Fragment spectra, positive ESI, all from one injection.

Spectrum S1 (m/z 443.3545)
over 20% at m/z 165.0911 [C10H13O2+] / 149.0965 [C10H13O+] / 166.0952.
up to 20% at m/z 136.0751 / 177.0941 / 150.1029 / 158.0911 / 443.3482 / 441.3765 / 95.0852 [C7H11+] / 161.1327 [C12H17+] / 214.0935 / 175.1202 / 83.0761 / 121.1044 / 273.2213 [C19H29O+ (loss of C10H18O2)] / 132.9862 / 177.1316 / 196.0773 / 441.3450 / 146.0730 / 160.0886 / 85.0314 / 290.1476 / 386.3248 / 107.0478 / 164.9986 / 199.1180.
Assignment: Composition C29H47O3+; not identified further. A better scan would help confirm this. tR 4.6 min.

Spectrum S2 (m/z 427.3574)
over 20% at m/z 149.0965 [C10H13O+].
up to 20% at m/z 165.0941 / 166.0958 / 150.1012 / 205.1265 / 105.0713 [C8H9+] / 175.1149 / 245.1569 / 91.0548 [C7H7+] / 157.0893 / 138.0981 / 185.1281 / 425.3370 / 266.3006 / 119.0851 [C9H11+] / 147.1194 / 102.9445 / 165.0663 / 133.1033 / 162.1016 / 191.1095 / 101.0600 [C5H9O2+] / 129.0430 / 133.0367 / 190.0950 / 225.0938 / 121.1045 / 159.1200.
Assignment: Best ion formula, uncertain: C29H47O2+. tR 4.4 min.
Chance of each structure for C29H46O2 [M+H]+: Cholesta-3,5-dien-3-ol acetate, CC(=O)OC1=CC2=CCC3C(CCC4(C)C(C(C)CCCC(C)C)CCC34)C2(C)CC1: 40%; something else: 60%

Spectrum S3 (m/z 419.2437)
over 20% at m/z 197.0825 [C10H13O4+] / 181.0862 [C10H13O3+] / 107.0840 / 135.1177 [C10H15+] / 121.1018 [C9H13+] / 219.1039 [C13H15O3+].
up to 20% at m/z 109.1032 / 145.1057 / 237.1137 [C13H17O4+ (loss of C11H18O2)] / 81.0687 [C6H9+] / 147.1179 [C11H15+] / 133.1051 / 154.0628 / 151.0751 [C9H11O2+] / 182.0563 / 95.0847 [C7H11+] / 198.0848 / 169.0901 / 173.1343 [C13H17+] / 383.3286 / 174.0590 / 191.0708 [C11H11O3+] / 231.1021 [C14H15O3+ (loss of C10H20O3)] / 105.0711 [C8H9+] / 165.1313 / 93.0693 [C7H9+] / 161.1320 [C12H17+] / 232.1048.
Assignment: Best ion formula, uncertain: C24H35O6+. tR 4.1 min.

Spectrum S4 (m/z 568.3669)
over 20% at m/z 165.0914 [C10H13O2+].
up to 20% at m/z 166.0951 / 126.0230 [C2H8NO3S+] / 109.1001 [C8H13+] / 203.1455 / 416.2810 / 137.0967 [C9H13O+] / 254.2853 [C17H36N+] / 433.1897 / 167.1010 / 97.0996 / 348.6808 / 115.0565 [C6H11S+] / 139.1108 [C9H15O+] / 550.3965 / 93.0724 / 183.1149 / 194.1162 / 348.1827 / 110.0498 / 159.1223 / 225.0935 / 534.3364 / 173.1265 / 190.0838 / 252.2571 / 347.1431 / 404.2917.
Assignment: Best ion formula, uncertain: C31H54NO6S+. tR 4.0 min.

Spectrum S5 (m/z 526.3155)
over 20% at m/z 184.0730 [C5H15NO4P+] / 341.3069 [C21H41O3+ (loss of C3H8NO6P)] / 173.0219 [C3H10O6P+] / 342.2969.
up to 20% at m/z 524.3646 / 155.0092 [C3H8O5P+] / 104.1076 [C5H14NO+] / 185.0813 [C9H13O4+] / 85.0313 / 165.0904 [C10H13O2+] / 263.1016 / 267.2708 [C18H35O+] / 300.2917 [C18H38NO2+] / 343.2913 / 484.2434 / 86.0948 / 267.1263 / 492.3797 / 526.3137 [precursor] / 186.0638 / 202.0926 / 251.1373 / 343.3171 / 523.3573 / 104.0830 / 135.1190 / 146.0222 [CH9NO5P+] / 287.1327.
Assignment: Tentatively the lipid LPS 18:0 (C24H48NO9P, [M+H]+). tR 4.1 min.

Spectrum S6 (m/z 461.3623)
over 20% at m/z 165.0918 [C10H13O2+].
up to 20% at m/z 149.0958 [C10H13O+] / 177.0898 [C11H13O2+] / 109.1027 [C8H13+] / 189.1275 [C13H17O+] / 191.1077 [C12H15O2+] / 179.0687 / 133.1002 [C10H13+] / 192.1110 / 137.0964 [C9H13O+] / 205.1207 / 217.1908 / 218.1333 / 253.1921 / 163.0805 / 165.1619 / 95.0810 / 149.0759 / 161.0629 / 217.0845 [C13H13O3+] / 116.9935 / 173.1230 / 171.1191 / 426.3454 / 151.0872 / 219.1049 / 97.0682 / 229.1571 [C16H21O+].
Assignment: Best ion formula, uncertain: C29H49O4+. Likely class: Prenol lipids. tR 4.6 min.
Chance of each structure for C29H48O4 [M+H]+: 13'-carboxy-alpha-tocopherol, Cc1c(C)c2c(c(C)c1O)CCC(C)(CCCC(C)CCCC(C)CCCC(C)C(=O)O)O2: 40%; something else: 60%

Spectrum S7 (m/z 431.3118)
over 20% at m/z 165.0910 [C10H13O2+] / 145.0611 [C5H9N2O3+] / 116.0357 [C4H6NO3+] / 106.0502 [C3H8NO3+] / 280.2622 [C18H34NO+ (loss of C4H9NO5)] / 95.0849 [C7H11+] / 166.0945 / 233.2275 [C17H29+ (loss of C5H14N2O6)] / 396.2979 / 163.0750 [C10H11O2+].
up to 20% at m/z 149.1305 / 163.1525 / 251.2137 [C15H27N2O+ (loss of C7H16O5)] / 121.0671 / 169.1030 [C13H13+] / 161.1309 / 252.2686 [C17H34N+ (loss of C5H9NO6)] / 85.1012 [C6H13+] / 251.2360 [C17H31O+ (loss of C5H12N2O5)] / 84.0445 [C4H6NO+] / 173.1349 / 109.0651 [C7H9O+] / 397.3112 / 84.0865 / 146.0590 [C9H8NO+] / 298.2762 [C18H36NO2+ (loss of C4H7NO4)] / 109.0994 / 135.1176 [C10H15+].
Assignment: Likely formula C22H42N2O6 ([M+H]+, ion C22H43N2O6+). Likely class: Carboxylic acids and derivatives. A better scan would help confirm this. tR 3.7 min.
Chance of each structure for C22H42N2O6 [M+H]+: N-3-hydroxy-13-methyl-hexadecanoyl glycyl-serine, CC(C)CCCCCCCCCCCC(O)CC(=O)NCC(=O)NC(CO)C(=O)O: 30%; CCCC(C)CCCCCCCCCC(O)CC(=O)NCC(=O)NC(CO)C(=O)O: 6%; CCCCCCCCCCCCCCC(O)CC(=O)NCC(=O)NC(CO)C(=O)O (in silico): 6%; something else: 58%

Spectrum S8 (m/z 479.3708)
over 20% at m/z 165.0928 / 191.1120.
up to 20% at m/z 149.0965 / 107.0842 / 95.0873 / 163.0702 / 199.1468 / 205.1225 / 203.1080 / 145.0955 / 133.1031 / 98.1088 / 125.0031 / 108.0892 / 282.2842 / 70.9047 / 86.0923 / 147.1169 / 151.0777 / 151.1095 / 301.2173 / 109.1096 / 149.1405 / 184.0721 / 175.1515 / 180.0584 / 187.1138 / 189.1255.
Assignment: Composition C29H51O5+; not identified further. A better scan would help confirm this. tR 3.9 min.

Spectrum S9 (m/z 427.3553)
over 20% at m/z 165.0924 [C10H13O2+] / 149.0933.
up to 20% at m/z 166.0957 / 137.0938 / 179.1059 [C11H15O2+] / 87.0968 / 97.0624 / 85.0334 / 115.0972 / 137.1309 / 342.1968 / 144.1023 / 425.3863 / 109.1035 / 135.1180 [C10H15+] / 215.1115 / 167.1043 / 305.1635 / 188.1533 / 119.0879 / 160.1213 / 171.0280 / 205.1177 / 373.2354 / 95.0799 / 150.1082 / 277.2219 / 123.0803 [C8H11O+].
Assignment: Best ion formula, uncertain: C29H47O2+. tR 4.6 min.
Chance of each structure for C29H46O2 [M+H]+: Cc1c(C)c2c(c(C)c1O)CCC(C)(CCCC(C)CC=CC(C)C=CCC(C)C)O2: 6%; CC(C)=CCCC(C)=CCCC(C)CCCC1(C)CCc2c(C)c(O)c(C)c(C)c2O1: 4%; something else: 90%

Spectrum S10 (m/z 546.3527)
over 20% at m/z 487.2763 [C23H45NaO7P+ (loss of C3H9N)] / 146.9823 [C2H5NaO4P+] / 104.1068 [C5H14NO+] / 341.3027 [C21H41O3+] / 488.2847.
up to 20% at m/z 342.3089 / 140.0704 [C7H10NO2+] / 355.2796 / 86.0967 [C5H12N+] / 343.3101 / 489.2786 / 444.2583 / 85.0993 / 149.0677 / 176.9918 [C3H7NaO5P+] / 173.1451 / 327.0692 / 148.9908 / 177.1136 / 86.0750 / 155.0443 / 505.3362 / 99.0619 / 247.2009 / 270.0507 / 106.1123 / 156.0949 / 307.2158.
Assignment: Tentatively the lipid LPC 18:0 (C26H54NO7P, [M+Na]+). tR 4.3 min.

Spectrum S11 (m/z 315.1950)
over 20% at m/z 187.1125 [C13H15O+ (loss of C7H12O2)] / 171.0799 [C12H11O+ (loss of C8H16O2)] / 199.1116 [C14H15O+ (loss of C6H12O2)] / 149.0938.
up to 20% at m/z 209.1374 / 227.1492 / 175.1136 [C12H15O+ (loss of C8H12O2)] / 183.0798 [C13H11O+ (loss of C7H16O2)] / 197.1324 [C15H17+ (loss of C5H10O3)] / 214.1320 / 213.1261 [C15H17O+ (loss of C5H10O2)] / 107.0876 / 147.0819 [C10H11O+ (loss of C10H16O2)] / 171.1150 / 315.1969 [precursor] / 172.0838 / 188.1145 / 199.1497 [C15H19+ (loss of C5H8O3)] / 128.0667 / 116.0626 / 187.0774 [C12H11O2+ (loss of C8H16O)] / 195.1103 / 159.1174 [C12H15+ (loss of C8H12O3)] / 109.0985 / 145.1004 [C11H13+ (loss of C9H14O3)] / 90.0579 / 208.1358 / 132.0702.
Assignment: Likely formula C20H26O3 ([M+H]+, ion C20H27O3+). tR 3.5 min.
Chance of each structure for C20H26O3 [M+H]+: CC(C)c1ccc2c(c1)C(=O)CC1C(C)(C(=O)O)CCCC21C: 37%; CC(C)c1ccc2c(c1)C(=O)CC1C(C)(OC=O)CCCC21C: 8%; something else: 55%

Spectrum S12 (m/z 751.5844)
over 20% at m/z 357.2770 [C24H37O2+] / 358.2835 / 339.2686 [C24H35O+] / 359.2937 [C24H39O2+].
up to 20% at m/z 375.2893 [C24H39O3+] / 184.0728 / 175.1458 / 209.1571 / 340.2688 / 207.1393 [C13H19O2+] / 195.1402 [C12H19O2+] / 109.1024 [C8H13+] / 161.1339 [C12H17+] / 149.1314 [C11H17+] / 323.2728 [C24H35+] / 147.1046 / 146.9865 / 175.1111 [C12H15O+] / 201.1754 / 301.2106 / 321.2621 [C17H37O5+] / 189.1297 [C13H17O+] / 189.1626 [C14H21+] / 243.2102 [C18H27+] / 163.1491 [C12H19+] / 237.1846 [C15H25O2+] / 107.0862 [C8H11+] / 358.2425.
Assignment: Best ion formula, uncertain: C48H79O6+. tR 4.4 min.

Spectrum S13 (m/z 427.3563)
over 20% at m/z 149.0962 [C10H13O+] / 165.0900 [C10H13O2+].
up to 20% at m/z 150.1001 / 121.1017 [C9H13+] / 95.0863 [C7H11+] / 85.0296 [C4H5O2+] / 149.1369 / 109.0681 / 157.0593 / 179.0899 / 102.0528 / 133.1056 / 172.0997 / 93.0695 [C7H9+] / 97.0604 / 191.1425 [C13H19O+] / 106.0652 / 137.0983 / 137.1356 / 312.1817 / 94.0742 / 190.1279 / 213.1650 [C16H21+] / 227.1239 / 91.0496 / 159.0070 / 223.1292 / 229.1735.
Assignment: Best ion formula, uncertain: C29H47O2+. tR 4.4 min.
Chance of each structure for C29H46O2 [M+H]+: Cholesta-3,5-dien-3-ol acetate, CC(=O)OC1=CC2=CCC3C(CCC4(C)C(C(C)CCCC(C)C)CCC34)C2(C)CC1: 40%; something else: 60%

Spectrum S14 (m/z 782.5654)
over 20% at m/z 184.0726 [C5H15NO4P+] / 146.9821.
up to 20% at m/z 723.4847 / 599.5012 / 782.5693 [precursor] / 485.3606 / 164.9905 / 780.5408 / 600.5076 [C35H71NO4P+ (loss of C9H10O4)] / 124.9987 [C2H6O4P+] / 724.4899 / 601.5032 / 265.2585 / 341.2471 / 343.2243 / 725.5133 [C41H74O8P+ (loss of C3H7N)] / 133.0045 [C4H6O3P+] / 215.9975 / 486.3081 / 481.3424 [C28H50O4P+] / 577.5179 [C37H69O4+] / 185.0742 / 578.5251 [C33H73NO4P+] / 262.2637 / 724.5535 / 106.0631 / 86.0987 / 482.3572.
Assignment: Likely formula C44H80NO8P ([M+H]+, ion C44H81NO8P+). Likely class: Glycerophospholipids. tR 4.8 min.

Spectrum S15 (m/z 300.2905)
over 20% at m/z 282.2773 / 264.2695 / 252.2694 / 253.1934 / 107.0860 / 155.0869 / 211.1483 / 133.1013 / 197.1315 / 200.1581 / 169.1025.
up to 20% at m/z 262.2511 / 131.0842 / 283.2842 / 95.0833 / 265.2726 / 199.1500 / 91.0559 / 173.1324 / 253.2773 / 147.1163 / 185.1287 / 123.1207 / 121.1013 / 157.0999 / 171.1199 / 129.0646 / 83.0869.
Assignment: Composition C18H38NO2+; not identified further. tR 3.5 min.

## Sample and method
Organism or sample type: Mus musculus
Instrument: impact
Run details: genotype: ApoE knockout; material: feces
Title: ApoE-Knockout Mice Hypoxia Antibiotics
